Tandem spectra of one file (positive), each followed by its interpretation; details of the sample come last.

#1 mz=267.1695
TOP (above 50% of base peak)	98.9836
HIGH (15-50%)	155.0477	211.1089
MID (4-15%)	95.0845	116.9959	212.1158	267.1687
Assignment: [M+H]+ of C12H27O4P, probably Tributyl phosphate, CCCCOP(=O)(OCCCC)OCCCC. RT = 5.8 min.
Possible structures for C12H27O4P [M+H]+ (probability): Tributyl phosphate, CCCCOP(=O)(OCCCC)OCCCC: 0.88 | not listed: 0.12
Peaks: 267.1687 = C12H28O4P+ precursor | 211.1089 = C8H20O4P+ (piece *OP(=O)(OCCCC)OCCCC) | 155.0477 = C4H12O4P+ | 98.9836 = H4O4P+ | 95.0845 = C7H11+

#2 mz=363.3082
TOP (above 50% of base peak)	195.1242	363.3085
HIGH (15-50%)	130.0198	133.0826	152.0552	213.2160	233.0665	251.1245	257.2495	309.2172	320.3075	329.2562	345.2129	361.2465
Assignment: Composition C20H43O5+; not identified further. A better scan would help confirm this. Some main peaks are unassigned, so the spectrum may be mixed. RT = 5.8 min

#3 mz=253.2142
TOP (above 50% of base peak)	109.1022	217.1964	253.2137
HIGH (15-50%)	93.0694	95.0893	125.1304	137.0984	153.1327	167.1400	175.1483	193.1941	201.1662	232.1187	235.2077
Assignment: Ion formula probably C16H29O2+. Some main peaks are unassigned, so the spectrum may be mixed. RT = 5.9 min

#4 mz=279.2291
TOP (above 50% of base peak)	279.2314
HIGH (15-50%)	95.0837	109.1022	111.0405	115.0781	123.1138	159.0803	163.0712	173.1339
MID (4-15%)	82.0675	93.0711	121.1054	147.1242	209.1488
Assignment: Ion formula probably C18H31O2+. A better scan would help confirm this. Some main peaks are unassigned, so the spectrum may be mixed. RT = 6.0 min

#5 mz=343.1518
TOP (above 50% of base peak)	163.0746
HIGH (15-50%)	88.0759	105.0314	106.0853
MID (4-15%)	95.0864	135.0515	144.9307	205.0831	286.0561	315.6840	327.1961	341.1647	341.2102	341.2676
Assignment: [M+H]+ of C20H22O5; best candidate, uncertain: Di(propylene glycol) dibenzoate, CC(COCC(C)OC(=O)c1ccccc1)OC(=O)c1ccccc1. Some main peaks are unassigned, so the spectrum may be mixed. RT = 6.0 min

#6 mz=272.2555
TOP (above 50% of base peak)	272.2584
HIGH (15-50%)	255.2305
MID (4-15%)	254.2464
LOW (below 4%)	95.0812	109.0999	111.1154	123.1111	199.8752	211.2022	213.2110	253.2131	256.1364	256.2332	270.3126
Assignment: Likely Myristoyl Ethanolamide, CCCCCCCCCCCCCC(=O)NCCO or a close isomer (C16H33NO2, [M+H]+). RT = 6.1 min.
Possible structures for C16H33NO2 [M+H]+ (probability): Myristoyl Ethanolamide, CCCCCCCCCCCCCC(=O)NCCO: 0.43 | not listed: 0.57
Peaks: 272.2584 = C16H34NO2+ precursor | 255.2305 = C16H31O2+ loss of NH3 | 254.2464 = C16H32NO+ loss of H2O | 111.1154 = C8H15+ | 109.0999 = C8H13+

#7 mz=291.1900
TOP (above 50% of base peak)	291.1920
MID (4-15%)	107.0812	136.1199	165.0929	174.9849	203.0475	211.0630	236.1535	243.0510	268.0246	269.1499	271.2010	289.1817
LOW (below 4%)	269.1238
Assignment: Ion formula probably C16H28NaO3+. This ion alone may not settle the call. RT = 6.1 min

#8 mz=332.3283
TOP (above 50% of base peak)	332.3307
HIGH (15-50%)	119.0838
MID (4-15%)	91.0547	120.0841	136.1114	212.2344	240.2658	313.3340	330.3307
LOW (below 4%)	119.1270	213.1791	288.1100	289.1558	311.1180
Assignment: Tentatively dodecyl-[(4-ethylphenyl)methyl]-dimethylazanium, CCCCCCCCCCCC[N+](C)(C)Cc1ccc(CC)cc1 or a related isomer (C23H42N, [M]+). A better scan would help confirm this. RT = 6.2 min.
Possible structures for C23H42N [M]+ (probability): dodecyl-[(4-ethylphenyl)methyl]-dimethylazanium, CCCCCCCCCCCC[N+](C)(C)Cc1ccc(CC)cc1: 0.65 | not listed: 0.35
Peaks: 332.3307 = C23H42N+ precursor | 240.2658 = C16H34N+ loss of C7H8 | 136.1114 = C9H14N+ | 119.0838 = C9H11+ | 91.0547 = C7H7+

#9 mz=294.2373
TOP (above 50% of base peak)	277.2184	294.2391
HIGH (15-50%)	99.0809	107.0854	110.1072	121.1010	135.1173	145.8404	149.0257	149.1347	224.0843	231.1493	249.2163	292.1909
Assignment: Ion formula probably C16H33NNaO2+. This ion alone may not settle the call. RT = 6.2 min

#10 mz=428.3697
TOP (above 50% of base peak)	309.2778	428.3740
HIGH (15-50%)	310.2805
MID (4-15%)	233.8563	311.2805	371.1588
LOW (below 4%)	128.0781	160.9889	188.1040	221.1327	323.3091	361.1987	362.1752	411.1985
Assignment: Composition C25H50NO4+; not identified further. A better scan would help confirm this. RT = 6.2 min.
Possible structures for C25H50NO4 [M]+ (probability): CCCCCCCCC=CCCCCCCCC(=O)OCC[N+](C)(CCO)CCO: 0.16 | not listed: 0.84
Peaks: 428.3740 = C25H50NO4+ precursor | 309.2778 = C20H37O2+

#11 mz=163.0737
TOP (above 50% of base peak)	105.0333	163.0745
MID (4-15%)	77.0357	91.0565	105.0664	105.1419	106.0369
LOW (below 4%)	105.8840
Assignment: Ion formula probably C10H11O2+. A better scan would help confirm this. RT = 6.2 min.
Possible structures for C10H10O2 [M+H]+ (probability): Benzoylacetone, CC(=O)CC(=O)c1ccccc1: 0.36 | Allyl benzoate, C=CCOC(=O)c1ccccc1: 0.10 | not listed: 0.54
Peaks: 163.0745 = C10H11O2+ precursor | 105.0333 = C7H5O+ loss of C3H6O

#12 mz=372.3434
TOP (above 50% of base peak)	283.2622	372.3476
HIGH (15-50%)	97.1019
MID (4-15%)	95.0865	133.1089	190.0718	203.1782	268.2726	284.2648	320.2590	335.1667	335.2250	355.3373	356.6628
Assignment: Ion formula probably C22H46NO3+. A better scan would help confirm this. RT = 6.3 min.
Peaks: 372.3476 = C22H46NO3+ precursor | 283.2622 = C18H35O2+ loss of C4H11NO | 203.1782 = C15H23+ | 97.1019 = C7H13+ | 95.0865 = C7H11+

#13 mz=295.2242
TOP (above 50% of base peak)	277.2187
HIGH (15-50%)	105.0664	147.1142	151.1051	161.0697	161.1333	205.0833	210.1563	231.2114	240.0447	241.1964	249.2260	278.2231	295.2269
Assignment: Ion formula probably C18H31O3+. A better scan would help confirm this. Some main peaks are unassigned, so the spectrum may be mixed. RT = 6.3 min

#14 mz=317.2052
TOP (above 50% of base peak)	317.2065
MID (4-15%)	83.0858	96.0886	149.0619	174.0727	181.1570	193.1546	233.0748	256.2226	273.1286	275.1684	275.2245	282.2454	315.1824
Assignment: Ion formula probably C18H30NaO3+. This ion alone may not settle the call. RT = 6.3 min

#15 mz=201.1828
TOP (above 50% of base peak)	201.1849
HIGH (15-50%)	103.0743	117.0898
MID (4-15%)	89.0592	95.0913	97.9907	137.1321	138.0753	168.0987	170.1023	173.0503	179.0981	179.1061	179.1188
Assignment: Ion formula probably C12H25O2+. A better scan would help confirm this. RT = 6.4 min

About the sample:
Organism: Homo sapiens
Instrument: maXis
Material: hand skin swab
Method: maXis Impact, ESI positive
Time: 4 months after first collection (Time2)
Extract: ethanol-water (1:1)
Dataset: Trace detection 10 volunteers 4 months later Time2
